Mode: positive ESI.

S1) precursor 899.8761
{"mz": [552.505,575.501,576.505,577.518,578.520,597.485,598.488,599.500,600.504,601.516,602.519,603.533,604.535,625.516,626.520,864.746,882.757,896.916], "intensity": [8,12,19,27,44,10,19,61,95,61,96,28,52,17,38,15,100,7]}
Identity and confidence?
Ion formula probably C60H115O4+. Much of the strong signal is not assigned to this ion. RT 620 s.

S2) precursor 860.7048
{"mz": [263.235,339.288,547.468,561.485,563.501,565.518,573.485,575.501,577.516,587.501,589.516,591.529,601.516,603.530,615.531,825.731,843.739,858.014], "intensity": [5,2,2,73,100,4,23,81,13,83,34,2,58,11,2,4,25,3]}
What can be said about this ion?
Ion formula probably C51H99KNO6+. This ion alone may not settle the call. RT 620 s.
Peak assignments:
- 263.235 = C18H31O+
- 561.485 = C36H65O4+
- 563.501 = C36H67O4+
- 565.518 = C36H69O4+
- 575.501 = C37H67O4+
- 577.516 = C37H69O4+
- 589.516 = C38H69O4+

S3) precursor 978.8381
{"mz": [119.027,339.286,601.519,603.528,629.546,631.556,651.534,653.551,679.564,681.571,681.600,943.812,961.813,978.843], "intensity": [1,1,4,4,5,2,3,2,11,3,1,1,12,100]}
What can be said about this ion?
Composition C63H112NO6+; not identified further. Class: Glycerolipids. RT 636 s.
Peak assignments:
- 601.519 = C39H69O4+
- 629.546 = C41H73O4+
- 631.556 = C40H73NO4+•
- 651.534 = C43H71O4+
- 653.551 = C43H73O4+
- 679.564 = C45H75O4+
- 681.600 = C42H81O6+
- 943.812 = C63H107O5+ (H2O + NH3 lost)
- 978.843 = C63H112NO6+ precursor

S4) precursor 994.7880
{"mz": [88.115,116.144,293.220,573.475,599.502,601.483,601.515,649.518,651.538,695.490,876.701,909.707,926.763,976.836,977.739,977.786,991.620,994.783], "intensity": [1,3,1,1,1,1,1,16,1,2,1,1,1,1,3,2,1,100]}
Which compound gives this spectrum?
Likely formula C65H100O6 ([M+NH4]+, ion C65H104NO6+). Class: Glycerolipids. A better scan would help confirm this. RT 603 s.
Peak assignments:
- 599.502 = C39H67O4+
- 601.483 = C38H65O5+
- 601.515 = C39H69O4+
- 649.518 = C43H69O4+
- 695.490 = C46H65NO4+•
- 876.701 = C63H90NO+
- 909.707 = C64H93O3+ (CH11NO3 lost)
- 926.763 = C61H100NO5+ (C4H4O lost)
- 994.783 = C65H104NO6+ precursor

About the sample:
Organism or sample type: Mus musculus
Sample: strain: C57BL/6; time: 16 weeks of age; material: sciatic nerve; treatment: high-fat diet plus streptozotocin
Dataset: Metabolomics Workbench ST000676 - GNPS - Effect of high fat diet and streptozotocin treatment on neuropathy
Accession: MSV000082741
